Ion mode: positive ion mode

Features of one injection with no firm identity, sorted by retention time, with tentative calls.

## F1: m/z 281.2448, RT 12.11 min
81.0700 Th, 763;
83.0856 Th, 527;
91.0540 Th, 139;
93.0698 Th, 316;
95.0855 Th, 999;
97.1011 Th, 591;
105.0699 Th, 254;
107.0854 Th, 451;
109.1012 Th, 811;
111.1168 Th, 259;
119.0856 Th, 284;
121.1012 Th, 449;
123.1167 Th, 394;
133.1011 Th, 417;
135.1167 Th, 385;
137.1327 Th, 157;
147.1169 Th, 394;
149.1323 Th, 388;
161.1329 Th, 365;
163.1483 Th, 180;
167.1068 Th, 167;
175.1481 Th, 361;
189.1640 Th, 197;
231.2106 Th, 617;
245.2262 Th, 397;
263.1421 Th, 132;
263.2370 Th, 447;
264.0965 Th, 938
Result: Low-mass fragments fit 81.0700 C6H9+.

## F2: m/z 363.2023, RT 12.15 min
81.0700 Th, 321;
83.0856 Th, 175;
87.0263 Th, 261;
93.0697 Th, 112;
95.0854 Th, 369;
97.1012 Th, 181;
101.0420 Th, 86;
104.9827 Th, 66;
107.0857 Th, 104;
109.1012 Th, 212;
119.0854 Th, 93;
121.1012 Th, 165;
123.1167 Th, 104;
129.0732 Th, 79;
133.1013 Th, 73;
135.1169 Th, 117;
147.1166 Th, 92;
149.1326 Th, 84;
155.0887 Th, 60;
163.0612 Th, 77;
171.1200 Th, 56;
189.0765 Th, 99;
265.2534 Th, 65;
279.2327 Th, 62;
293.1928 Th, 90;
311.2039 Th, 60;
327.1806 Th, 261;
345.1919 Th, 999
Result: Ranked ion formulas (unconfirmed): C17H31O8+ 0.53; C18H27N4O4+ 0.42. The first would be C17H30O8 as [M+H]+. If C17H31O8+: main product ions: 345.1919 C17H29O7+, 327.1806 C17H27O6+, 189.0765 C8H13O5+, 149.1326 C11H17+, 147.1166 C11H15+, 135.1169 C10H15+, 133.1013 C10H13+, 123.1167 C9H15+, 121.1012 C9H13+, 119.0854 C9H11+, 109.1012 C8H13+, 107.0857 C8H11+, 104.9827 C2HO5+, 97.1012 C7H13+, 95.0854 C7H11+, 93.0697 C7H9+, 83.0856 C6H11+, 81.0700 C6H9+. Precursor loses H2O to 345.1919, 2 H2O to 327.1806.

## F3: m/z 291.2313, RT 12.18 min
81.0700 Th, 345 C6H9+;
85.0648 Th, 263 C5H9O+;
93.0699 Th, 250 C7H9+;
95.0855 Th, 358 C7H11+;
107.0854 Th, 295 C8H11+;
109.1012 Th, 338 C8H13+;
119.0856 Th, 198 C9H11+;
121.1011 Th, 257 C9H13+;
123.1167 Th, 212 C9H15+;
133.1012 Th, 203 C10H13+;
135.1169 Th, 290 C10H15+;
145.1012 Th, 186 C11H13+;
147.1167 Th, 275 C11H15+;
149.1325 Th, 541 C11H17+;
159.1172 Th, 179 C12H15+;
161.0419 Th, 227;
175.0578 Th, 386;
187.1480 Th, 479 C14H19+;
189.0737 Th, 293;
199.1480 Th, 295;
203.0888 Th, 297;
215.1801 Th, 224 C16H23+ loss of C3H8O2;
217.1048 Th, 294;
227.1797 Th, 188 C17H23+ loss of C2H8O2;
231.1197 Th, 195;
255.2105 Th, 958 C19H27+ loss of 2 H2O;
273.2210 Th, 999 C19H29O+ loss of H2O;
291.2318 Th, 964 C19H31O2+ (precursor)
Result: Ion C19H31O2+, likely [M+H]+ of C19H30O2; structure open.
Structure candidates for C19H30O2 [M+H]+, most likely first: androst-5-en-3beta,17beta-diol, CC12CCC(O)CC1=CCC1C2CCC2(C)C(O)CCC12, p=0.33; C=CC1(C)CCC2C(=CCC3C(C)(O)CCCC23C)C1O, p=0.03; something else, p=0.64

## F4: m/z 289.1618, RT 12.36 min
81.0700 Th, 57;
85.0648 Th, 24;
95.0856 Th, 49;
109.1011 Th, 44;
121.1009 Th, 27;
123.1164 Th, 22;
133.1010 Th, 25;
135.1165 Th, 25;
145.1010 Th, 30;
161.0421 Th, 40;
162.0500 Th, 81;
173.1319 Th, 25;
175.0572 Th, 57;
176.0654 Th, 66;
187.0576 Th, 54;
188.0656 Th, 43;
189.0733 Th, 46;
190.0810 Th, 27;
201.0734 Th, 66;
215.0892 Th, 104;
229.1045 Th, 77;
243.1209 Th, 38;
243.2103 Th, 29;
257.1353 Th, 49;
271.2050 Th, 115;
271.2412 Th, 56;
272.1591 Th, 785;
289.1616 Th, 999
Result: Ranked ion formulas (unconfirmed): C18H25OS+ 0.24. Low-mass fragments fit 109.1011 C8H13+, 95.0856 C7H11+, 81.0700 C6H9+.

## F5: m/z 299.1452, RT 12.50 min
81.0699 Th, 53 C6H9+;
83.0856 Th, 58 C6H11+;
85.0649 Th, 21;
85.1013 Th, 21;
95.0855 Th, 65 C7H11+;
97.1012 Th, 64 C7H13+;
99.0803 Th, 25;
109.1012 Th, 40 C8H13+;
111.1167 Th, 22;
121.1010 Th, 16;
123.1168 Th, 23;
133.1012 Th, 17;
147.1169 Th, 18;
161.1325 Th, 18;
211.0575 Th, 75 C14H11S+ loss of C5H12O;
212.0656 Th, 27;
225.0732 Th, 200 C15H13S+ loss of C4H10O;
226.0811 Th, 68;
239.0887 Th, 377 C16H15S+ loss of C3H8O;
240.0969 Th, 27;
245.2265 Th, 23;
253.1042 Th, 118 C17H17S+ loss of C2H6O;
263.2372 Th, 19;
267.1200 Th, 54 C18H19S+ loss of CH4O;
281.1896 Th, 34;
282.0543 Th, 44;
282.1431 Th, 788 C19H22S+•;
299.1456 Th, 999 C19H23OS+ (precursor)
Result: Ion C19H23OS+, likely [M+H]+ of C19H22OS; structure open.

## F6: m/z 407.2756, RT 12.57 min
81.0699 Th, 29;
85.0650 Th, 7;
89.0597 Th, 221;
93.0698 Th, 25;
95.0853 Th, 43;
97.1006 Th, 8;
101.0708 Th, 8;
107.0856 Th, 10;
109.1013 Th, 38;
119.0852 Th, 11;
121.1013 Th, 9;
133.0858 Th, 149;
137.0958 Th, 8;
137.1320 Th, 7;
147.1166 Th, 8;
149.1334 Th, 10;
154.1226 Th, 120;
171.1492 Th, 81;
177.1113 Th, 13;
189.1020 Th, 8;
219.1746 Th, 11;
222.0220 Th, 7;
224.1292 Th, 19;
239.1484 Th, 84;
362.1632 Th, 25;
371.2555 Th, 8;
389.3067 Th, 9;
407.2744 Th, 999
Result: Ranked ion formulas (unconfirmed): C19H39N2O7+ 0.20. Low-mass fragments fit 119.0852 C9H11+, 109.1013 C8H13+, 95.0853 C7H11+, 93.0698 C7H9+, 89.0597 C4H9O2+, 81.0699 C6H9+. Often a marker: 89.0597 (polyethylene glycol unit); isomers are possible.

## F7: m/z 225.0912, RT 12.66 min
95.0493 Th, 35;
95.0856 Th, 23;
105.0335 Th, 999 C7H5O+ benzoyl;
147.0441 Th, 229 C9H7O2+ loss of C6H6;
225.0911 Th, 421 C15H13O2+ (precursor)
Result: Likely Dibenzoylmethane, O=C(CC(=O)c1ccccc1)c1ccccc1 (C15H12O2, [M+H]+).
Structure candidates for C15H12O2 [M+H]+, most likely first: Dibenzoylmethane, O=C(CC(=O)c1ccccc1)c1ccccc1, p=0.77; something else, p=0.23

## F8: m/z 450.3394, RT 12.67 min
79.0544 Th, 118 C6H7+;
81.0700 Th, 184 C6H9+;
83.0856 Th, 47 C6H11+;
87.0265 Th, 33;
93.0698 Th, 142 C7H9+;
95.0855 Th, 209 C7H11+;
97.1011 Th, 40 C7H13+;
107.0855 Th, 143 C8H11+;
109.1011 Th, 171 C8H13+;
121.1012 Th, 999 C9H13+;
123.1168 Th, 50 C9H15+;
135.1168 Th, 380 C10H15+;
138.1277 Th, 52 C9H16N+;
140.1069 Th, 42 C8H14NO+;
141.0733 Th, 46 C8H13S+;
149.1325 Th, 92 C11H17+;
151.1480 Th, 34;
154.1225 Th, 127 C9H16NO+;
159.0838 Th, 109 C8H15OS+;
163.1479 Th, 26;
186.0947 Th, 610 C9H16NOS+;
187.0788 Th, 174 C9H15O2S+;
188.1104 Th, 190 C9H18NOS+;
204.1053 Th, 413 C9H18NO2S+;
216.1054 Th, 419 C10H18NO2S+;
247.2419 Th, 576 C18H31+;
447.3473 Th, 52;
450.3435 Th, 320 C27H48NO2S+ (precursor)
Result: Best ion formula, uncertain: C27H48NO2S+.
